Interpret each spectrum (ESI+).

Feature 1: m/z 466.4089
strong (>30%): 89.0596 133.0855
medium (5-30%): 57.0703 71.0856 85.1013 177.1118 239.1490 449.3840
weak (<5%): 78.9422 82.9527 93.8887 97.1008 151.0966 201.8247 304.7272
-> [M+NH4]+ of C25H52O6; a weak lead is CCCCCCCCCCCCCCCOCCOCCOCCOCCOCCO or something close to it. Confidence 0.57. It comes off at 485 s.
Candidates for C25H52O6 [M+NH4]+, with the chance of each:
- CCCCCCCCCCCCCCCOCCOCCOCCOCCOCCO: 0.57
- something else: 0.43
Peak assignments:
- 57.0703 C4H9+
- 71.0856 C5H11+
- 85.1013 C6H13+
- 97.1008 C7H13+
- 239.1490 C10H23O6+
- 449.3840 C25H53O6+ (loss of NH3)

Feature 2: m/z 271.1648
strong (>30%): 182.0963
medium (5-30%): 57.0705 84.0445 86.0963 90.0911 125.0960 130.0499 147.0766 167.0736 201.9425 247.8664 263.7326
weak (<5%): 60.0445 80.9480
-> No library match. Ranked ion formulas (unconfirmed): C13H23N2O4+ 0.88. The first would be C13H22N2O4 as [M+H]+. If C13H23N2O4+: fragment formulas: 182.0963 C13H12N+, 147.0766 C5H11N2O3+, 130.0499 C5H8NO3+, 125.0960 C8H13O+, 90.0911 C4H12NO+, 86.0963 C5H12N+, 84.0445 C4H6NO+, 60.0445 C2H6NO+, 57.0705 C4H9+. It comes off at 492 s.

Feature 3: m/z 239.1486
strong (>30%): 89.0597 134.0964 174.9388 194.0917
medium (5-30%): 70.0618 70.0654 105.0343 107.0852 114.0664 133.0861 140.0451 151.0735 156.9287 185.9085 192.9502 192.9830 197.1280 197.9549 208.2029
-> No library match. Formula: undetermined. Precursor loses C2H7N to 194.0917. Small ions: 140.0451 C5H6N3O2+, 134.0964 C9H12N+, 133.0861 C6H13O3+, 114.0664 C4H8N3O+, 89.0597 C4H9O2+, 70.0654 C4H8N+. Possible markers: 89.0597 (polyethylene glycol unit), 70.0654 (proline immonium). It comes off at 498 s.

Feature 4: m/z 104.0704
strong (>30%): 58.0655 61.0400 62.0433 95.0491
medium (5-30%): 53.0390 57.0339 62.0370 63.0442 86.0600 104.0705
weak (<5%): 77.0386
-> Ion C4H10NO2+, likely [M+H]+ of C4H9NO2; structure open. Much of the strong signal is not assigned to this ion. It comes off at 508 s.

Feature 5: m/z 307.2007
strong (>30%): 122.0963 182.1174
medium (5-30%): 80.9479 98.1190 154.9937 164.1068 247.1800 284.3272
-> Ion formula probably C17H27N2O3+. Confidence 0.51. It comes off at 510 s.
Peak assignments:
- 122.0963 C8H12N+
- 164.1068 C10H14NO+
- 182.1174 C10H16NO2+
- 247.1800 C15H23N2O+ (loss of C2H4O2)

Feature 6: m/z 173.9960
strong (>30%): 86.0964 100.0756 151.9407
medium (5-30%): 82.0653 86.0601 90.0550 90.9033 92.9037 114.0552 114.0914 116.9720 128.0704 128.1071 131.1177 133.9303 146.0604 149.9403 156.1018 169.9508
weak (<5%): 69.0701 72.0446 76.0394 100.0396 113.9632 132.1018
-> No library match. Formula: undetermined. It comes off at 520 s.

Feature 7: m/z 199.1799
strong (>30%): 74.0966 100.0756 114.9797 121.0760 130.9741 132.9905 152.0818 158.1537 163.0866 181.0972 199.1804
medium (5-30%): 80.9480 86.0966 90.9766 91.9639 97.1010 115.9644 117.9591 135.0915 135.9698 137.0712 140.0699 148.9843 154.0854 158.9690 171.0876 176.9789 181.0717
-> Ion formula probably C11H23N2O+. Much of the strong signal is not assigned to this ion. It comes off at 542 s.

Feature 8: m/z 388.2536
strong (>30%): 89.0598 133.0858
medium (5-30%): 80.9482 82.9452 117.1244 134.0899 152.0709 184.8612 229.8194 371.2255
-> [M+NH4]+ of C16H34O9; probably Octaethylene glycol, OCCOCCOCCOCCOCCOCCOCCOCCO or a near isomer. Likely class: Organooxygen compounds. Confidence 0.89. It comes off at 546 s.
Candidates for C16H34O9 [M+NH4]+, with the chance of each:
- Octaethylene glycol, OCCOCCOCCOCCOCCOCCOCCOCCO: 0.43
- something else: 0.57
Peak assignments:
- 89.0598 C4H9O2+
- 133.0858 C6H13O3+
- 152.0709 C8H10NO2+

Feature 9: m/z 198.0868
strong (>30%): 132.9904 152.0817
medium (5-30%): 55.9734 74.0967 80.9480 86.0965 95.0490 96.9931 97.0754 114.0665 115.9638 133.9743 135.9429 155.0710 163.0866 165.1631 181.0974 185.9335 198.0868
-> [M+H]+ of C8H11N3O3, probably N-Acetylhistidine, CC(=O)NC(Cc1cnc[nH]1)C(=O)O. It comes off at 560 s.

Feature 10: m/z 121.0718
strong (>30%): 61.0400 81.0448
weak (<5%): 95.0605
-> Ion formula probably C2H9N4O2+. Confidence 0.59. It comes off at 594 s.

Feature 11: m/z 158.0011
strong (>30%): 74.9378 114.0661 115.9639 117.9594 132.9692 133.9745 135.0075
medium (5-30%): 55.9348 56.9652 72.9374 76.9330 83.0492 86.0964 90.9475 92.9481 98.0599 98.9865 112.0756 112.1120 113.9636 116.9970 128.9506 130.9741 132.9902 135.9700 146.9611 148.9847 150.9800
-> Reads as inorganic or metal-containing ion. Confidence 0.80. It comes off at 720 s.

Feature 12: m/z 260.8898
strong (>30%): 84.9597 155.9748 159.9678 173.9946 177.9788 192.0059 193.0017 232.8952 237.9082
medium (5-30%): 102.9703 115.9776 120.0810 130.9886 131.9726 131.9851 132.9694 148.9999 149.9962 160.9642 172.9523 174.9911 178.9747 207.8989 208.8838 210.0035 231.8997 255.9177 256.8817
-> Reads as inorganic or metal-containing ion. Confidence 0.80. It comes off at 721 s.

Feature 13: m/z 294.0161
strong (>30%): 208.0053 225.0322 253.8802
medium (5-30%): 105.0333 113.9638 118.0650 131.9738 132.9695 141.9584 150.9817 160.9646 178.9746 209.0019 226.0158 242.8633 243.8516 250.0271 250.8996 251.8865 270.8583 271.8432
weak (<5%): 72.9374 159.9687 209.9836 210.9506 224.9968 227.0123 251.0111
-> Reads as inorganic or metal-containing ion. Confidence 0.80. It comes off at 729 s.

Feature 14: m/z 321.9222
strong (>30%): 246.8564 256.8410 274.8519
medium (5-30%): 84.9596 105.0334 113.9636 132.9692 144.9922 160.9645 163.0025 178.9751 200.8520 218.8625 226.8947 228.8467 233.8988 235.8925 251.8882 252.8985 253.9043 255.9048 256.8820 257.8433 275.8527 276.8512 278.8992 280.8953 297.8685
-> Reads as inorganic or metal-containing ion. Confidence 0.80. It comes off at 729 s.

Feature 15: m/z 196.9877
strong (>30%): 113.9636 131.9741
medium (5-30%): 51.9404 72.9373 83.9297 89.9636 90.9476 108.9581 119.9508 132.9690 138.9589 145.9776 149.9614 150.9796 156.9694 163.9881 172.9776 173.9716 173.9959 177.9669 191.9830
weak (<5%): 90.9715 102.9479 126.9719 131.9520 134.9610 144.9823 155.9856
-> Reads as inorganic or metal-containing ion. Confidence 0.80. It comes off at 741 s.

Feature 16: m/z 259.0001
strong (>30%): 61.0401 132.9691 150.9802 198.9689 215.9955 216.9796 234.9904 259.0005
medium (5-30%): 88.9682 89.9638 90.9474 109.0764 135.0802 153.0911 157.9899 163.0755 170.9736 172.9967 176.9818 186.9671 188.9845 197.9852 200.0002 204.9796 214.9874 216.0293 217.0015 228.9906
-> Probably not a sample metabolite as such: iron adduct ion, FeC7H11N2O5+. Confidence 0.88. It comes off at 742 s.

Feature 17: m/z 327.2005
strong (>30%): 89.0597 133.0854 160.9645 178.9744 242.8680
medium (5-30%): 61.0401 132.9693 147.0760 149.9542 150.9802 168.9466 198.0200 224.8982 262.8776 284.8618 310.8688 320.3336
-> [M+H]+ of C14H30O8, probably heptaethylene glycol, OCCOCCOCCOCCOCCOCCOCCO. Much of the strong signal is not assigned to this ion. It comes off at 745 s.

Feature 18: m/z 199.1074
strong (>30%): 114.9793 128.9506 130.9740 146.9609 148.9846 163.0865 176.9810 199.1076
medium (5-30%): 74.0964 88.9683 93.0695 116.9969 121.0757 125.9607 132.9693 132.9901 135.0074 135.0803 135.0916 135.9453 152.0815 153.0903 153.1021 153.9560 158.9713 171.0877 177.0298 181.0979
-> Ion formula probably C9H15N2O3+. This spectrum alone may not be enough to confirm it. Much of the strong signal is not assigned to this ion. It comes off at 750 s.

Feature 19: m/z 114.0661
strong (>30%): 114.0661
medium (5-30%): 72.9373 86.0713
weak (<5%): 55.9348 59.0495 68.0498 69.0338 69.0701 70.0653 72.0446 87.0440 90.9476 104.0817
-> Composition C4H8N3O+; not identified further. It comes off at 750 s.

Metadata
Organism or sample type: Homo sapiens
MS platform: Q Exactive
Clinical group: no diabetes, overweight
Method: C18 RP-UHPLC, positive mode, Q Exactive
Material: urine
Project: IIN - Seed Urine Data
Tags: Urine, Diabetes, Human
